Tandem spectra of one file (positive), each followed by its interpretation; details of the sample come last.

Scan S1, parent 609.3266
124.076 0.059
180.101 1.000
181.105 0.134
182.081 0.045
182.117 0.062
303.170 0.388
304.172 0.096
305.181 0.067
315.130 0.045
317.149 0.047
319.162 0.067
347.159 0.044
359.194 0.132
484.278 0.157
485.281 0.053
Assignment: Ion C33H45N4O7+, likely [M+H]+ of C33H44N4O7; structure open. Estimated probability 0.82. It comes off at 5.9 min.
Candidates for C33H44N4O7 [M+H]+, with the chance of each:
- CCC1=C(C)C(Cc2[nH]c(Cc3[nH]c(CC4NC(=O)C(C)=C4CCO)c(C)c3CCC(=O)O)c(CCC(=O)O)c2C)NC1=O, p=0.30
- CC=C1C(=O)NC(Cc2[nH]c(Cc3[nH]c(=CC4NC(=O)C(C)C4CC)c(=CO)c3CCC(=O)O)c(CCC(=O)O)c2C)C1C, p=0.04
- CCC1C(=O)NC(Cc2[nH]c(Cc3[nH]c(C=C4NC(=O)C(C)C4CC)c(C)c3CCC(=O)O)c(CCC(=O)O)c2C)C1=CO, p=0.04
- not listed, p=0.62

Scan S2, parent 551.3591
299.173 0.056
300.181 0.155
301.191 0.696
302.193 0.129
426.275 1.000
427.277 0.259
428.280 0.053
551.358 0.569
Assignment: Best ion formula, uncertain: C32H47N4O4+. Estimated probability 0.50. It comes off at 6.1 min.

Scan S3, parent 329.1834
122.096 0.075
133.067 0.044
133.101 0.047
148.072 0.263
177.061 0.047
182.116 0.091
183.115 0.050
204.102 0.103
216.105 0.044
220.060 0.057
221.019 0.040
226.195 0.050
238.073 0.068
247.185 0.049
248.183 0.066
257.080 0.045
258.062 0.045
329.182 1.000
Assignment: Low-mass fragments fit 133.101 C10H13+, 122.096 C8H12N+. Formula: undetermined. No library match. It comes off at 5.7 min.

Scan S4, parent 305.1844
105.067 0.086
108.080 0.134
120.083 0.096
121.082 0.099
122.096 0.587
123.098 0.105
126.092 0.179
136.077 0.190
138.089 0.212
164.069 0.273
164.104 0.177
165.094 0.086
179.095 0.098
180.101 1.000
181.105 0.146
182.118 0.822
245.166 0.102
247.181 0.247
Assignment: Best ion formula, uncertain: C17H25N2O3+. Possibly formed in the source. Estimated probability 0.62. It comes off at 6.0 min.

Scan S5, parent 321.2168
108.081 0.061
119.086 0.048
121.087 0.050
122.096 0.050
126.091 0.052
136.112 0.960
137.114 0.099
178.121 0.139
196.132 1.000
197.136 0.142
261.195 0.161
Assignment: Precursor loses C2H4O2 to 261.195. Best ion formula, uncertain: C18H29N2O3+. Estimated probability 0.81. It comes off at 6.1 min.

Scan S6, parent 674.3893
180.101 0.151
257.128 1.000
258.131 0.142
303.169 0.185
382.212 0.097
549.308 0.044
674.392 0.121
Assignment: Ion C38H52N5O6+, likely [M+H]+ of C38H51N5O6; structure open. Estimated probability 0.70. It comes off at 6.2 min.

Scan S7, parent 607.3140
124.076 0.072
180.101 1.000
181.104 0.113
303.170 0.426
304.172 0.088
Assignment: Ion C33H43N4O7+, likely [M+H]+ of C33H42N4O7; structure open. Estimated probability 0.89. It comes off at 5.8 min.

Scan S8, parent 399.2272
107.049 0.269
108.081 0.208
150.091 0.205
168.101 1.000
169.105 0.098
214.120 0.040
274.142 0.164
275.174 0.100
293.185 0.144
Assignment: Ion C23H31N2O4+, likely [M+H]+ of C23H30N2O4; structure open. Estimated probability 0.85. It comes off at 6.1 min.

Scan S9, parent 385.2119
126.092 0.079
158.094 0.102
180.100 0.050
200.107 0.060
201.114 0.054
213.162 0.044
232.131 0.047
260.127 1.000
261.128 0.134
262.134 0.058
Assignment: Best ion formula, uncertain: C22H29N2O4+. A better scan would help confirm this. Estimated probability 0.70. It comes off at 5.8 min.

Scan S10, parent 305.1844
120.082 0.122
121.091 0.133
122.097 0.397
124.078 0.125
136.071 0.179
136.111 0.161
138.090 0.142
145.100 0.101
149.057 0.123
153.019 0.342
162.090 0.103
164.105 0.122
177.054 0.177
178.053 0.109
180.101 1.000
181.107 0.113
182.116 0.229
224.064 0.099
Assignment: Low-mass fragments fit 145.100 C11H13+, 136.111 C9H14N+, 122.097 C8H12N+. Formula: undetermined. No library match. It comes off at 6.1 min.

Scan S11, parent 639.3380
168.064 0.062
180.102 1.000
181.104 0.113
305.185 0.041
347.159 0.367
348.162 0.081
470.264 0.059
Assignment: Ion C34H47N4O8+, likely [M+H]+ of C34H46N4O8; structure open. Class: Tetrapyrroles and derivatives. Estimated probability 0.77. It comes off at 6.4 min.

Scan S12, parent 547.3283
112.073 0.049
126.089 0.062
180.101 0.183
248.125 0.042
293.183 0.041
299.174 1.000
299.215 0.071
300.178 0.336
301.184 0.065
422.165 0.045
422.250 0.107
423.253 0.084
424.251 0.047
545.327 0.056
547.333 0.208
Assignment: Best ion formula, uncertain: C32H43N4O4+. A better scan would help confirm this. Estimated probability 0.68. It comes off at 6.0 min.

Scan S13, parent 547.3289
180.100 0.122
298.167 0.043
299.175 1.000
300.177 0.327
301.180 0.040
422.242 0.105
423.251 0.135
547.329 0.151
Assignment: Best ion formula, uncertain: C32H43N4O4+. A better scan would help confirm this. Estimated probability 0.68. It comes off at 5.9 min.

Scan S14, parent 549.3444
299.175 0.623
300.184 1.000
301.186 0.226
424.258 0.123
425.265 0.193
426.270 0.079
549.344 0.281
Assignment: Ion C32H45N4O4+, likely [M+H]+ of C32H44N4O4; structure open. A better scan would help confirm this. Estimated probability 0.79. It comes off at 6.0 min.

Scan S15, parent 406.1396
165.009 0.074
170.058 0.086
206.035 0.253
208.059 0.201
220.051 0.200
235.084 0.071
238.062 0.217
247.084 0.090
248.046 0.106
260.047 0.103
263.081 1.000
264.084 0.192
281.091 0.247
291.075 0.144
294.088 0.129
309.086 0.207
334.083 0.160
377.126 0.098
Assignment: Ranked ion formulas (unconfirmed): C19H24N3O5S+, score 0.74. The first would be C19H23N3O5S as [M+H]+. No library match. It comes off at 6.0 min.

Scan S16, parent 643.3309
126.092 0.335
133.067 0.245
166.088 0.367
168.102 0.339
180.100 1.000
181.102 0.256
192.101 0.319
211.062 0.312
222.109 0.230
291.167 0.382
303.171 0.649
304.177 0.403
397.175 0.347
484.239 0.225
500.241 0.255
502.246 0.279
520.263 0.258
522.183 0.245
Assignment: Best ion formula, uncertain: C28H47N6O11+. This spectrum alone may not be enough to confirm it. Estimated probability 0.53. It comes off at 5.9 min.

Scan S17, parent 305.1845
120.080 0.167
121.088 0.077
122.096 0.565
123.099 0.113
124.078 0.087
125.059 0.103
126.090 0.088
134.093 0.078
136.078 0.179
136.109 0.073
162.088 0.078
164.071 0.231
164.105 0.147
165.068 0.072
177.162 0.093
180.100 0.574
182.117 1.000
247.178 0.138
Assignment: Low-mass fragments fit 122.096 C8H12N+, 120.080 C8H10N+. Often a marker: 120.080 (phenylalanine immonium); isomers are possible. Ranked ion formulas (unconfirmed): C17H25N2O3+, score 0.50. The first would be C17H24N2O3 as [M+H]+. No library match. It comes off at 5.9 min.

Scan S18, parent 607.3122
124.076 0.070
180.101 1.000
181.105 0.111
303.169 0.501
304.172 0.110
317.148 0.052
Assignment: Ion C33H43N4O7+, likely [M+H]+ of C33H42N4O7; structure open. Class: Tetrapyrroles and derivatives. Estimated probability 0.89. It comes off at 5.8 min.

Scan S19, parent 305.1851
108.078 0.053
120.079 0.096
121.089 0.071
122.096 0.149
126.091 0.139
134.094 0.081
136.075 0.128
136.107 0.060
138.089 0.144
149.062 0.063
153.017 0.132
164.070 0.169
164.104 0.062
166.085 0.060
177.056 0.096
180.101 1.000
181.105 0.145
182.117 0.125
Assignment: Low-mass fragments fit 136.075 C8H10NO+, 126.091 C7H12NO+, 122.096 C8H12N+. Ranked ion formulas (unconfirmed): C17H25N2O3+, score 0.19. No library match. It comes off at 6.1 min.

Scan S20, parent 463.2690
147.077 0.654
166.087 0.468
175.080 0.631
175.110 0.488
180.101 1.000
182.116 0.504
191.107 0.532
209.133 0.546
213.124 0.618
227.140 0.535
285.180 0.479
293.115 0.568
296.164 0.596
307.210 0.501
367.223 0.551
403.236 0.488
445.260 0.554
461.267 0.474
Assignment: Precursor loses H2O to 445.260. Best ion formula, uncertain: C26H39O7+. A better scan would help confirm this. Some main peaks are unassigned, so the spectrum may be mixed. It comes off at 5.8 min.

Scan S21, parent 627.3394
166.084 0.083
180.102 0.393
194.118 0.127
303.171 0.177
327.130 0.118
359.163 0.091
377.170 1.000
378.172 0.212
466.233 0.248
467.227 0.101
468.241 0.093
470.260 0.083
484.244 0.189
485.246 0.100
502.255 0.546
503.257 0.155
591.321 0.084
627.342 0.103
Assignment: Best ion formula, uncertain: C33H47N4O8+. A better scan would help confirm this. Estimated probability 0.64. It comes off at 5.8 min.

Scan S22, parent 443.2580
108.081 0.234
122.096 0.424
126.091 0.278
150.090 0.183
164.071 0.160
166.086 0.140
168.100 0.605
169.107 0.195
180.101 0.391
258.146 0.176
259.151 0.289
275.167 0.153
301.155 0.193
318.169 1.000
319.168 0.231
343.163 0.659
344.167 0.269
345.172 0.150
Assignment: Low-mass fragments fit 166.086 C9H12NO2+, 122.096 C8H12N+, 108.081 C7H10N+. Formula: undetermined. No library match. It comes off at 6.3 min.

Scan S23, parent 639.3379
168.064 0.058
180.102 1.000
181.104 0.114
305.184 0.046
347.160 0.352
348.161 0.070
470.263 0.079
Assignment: Ion C34H47N4O8+, likely [M+H]+ of C34H46N4O8; structure open. Class: Tetrapyrroles and derivatives. Estimated probability 0.77. It comes off at 6.4 min.

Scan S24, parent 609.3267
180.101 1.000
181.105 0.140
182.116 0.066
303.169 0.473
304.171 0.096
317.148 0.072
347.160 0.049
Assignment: Ion C33H45N4O7+, likely [M+H]+ of C33H44N4O7; structure open. Class: Tetrapyrroles and derivatives. Estimated probability 0.84. It comes off at 5.8 min.
Candidates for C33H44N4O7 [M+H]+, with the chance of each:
- CCC1=C(C)C(Cc2[nH]c(Cc3[nH]c(CC4NC(=O)C(C)=C4CCO)c(C)c3CCC(=O)O)c(CCC(=O)O)c2C)NC1=O, p=0.30
- CC=C1C(=O)NC(Cc2[nH]c(Cc3[nH]c(=CC4NC(=O)C(C)C4CC)c(=CO)c3CCC(=O)O)c(CCC(=O)O)c2C)C1C, p=0.04
- CCC1C(=O)NC(Cc2[nH]c(Cc3[nH]c(C=C4NC(=O)C(C)C4CC)c(C)c3CCC(=O)O)c(CCC(=O)O)c2C)C1=CO, p=0.04
- not listed, p=0.62

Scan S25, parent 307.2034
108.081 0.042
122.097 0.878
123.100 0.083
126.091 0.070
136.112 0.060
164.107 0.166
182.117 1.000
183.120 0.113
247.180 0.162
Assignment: Low-mass fragments fit 164.107 C10H14NO+, 126.091 C7H12NO+. Formula: undetermined. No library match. It comes off at 5.7 min.

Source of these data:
Species: Homo sapiens
MS platform: maXis
Study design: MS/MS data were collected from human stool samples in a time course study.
Material: stool
Method: maXis instrument, MS/MS
Project: Human Stool Study from Human Stool
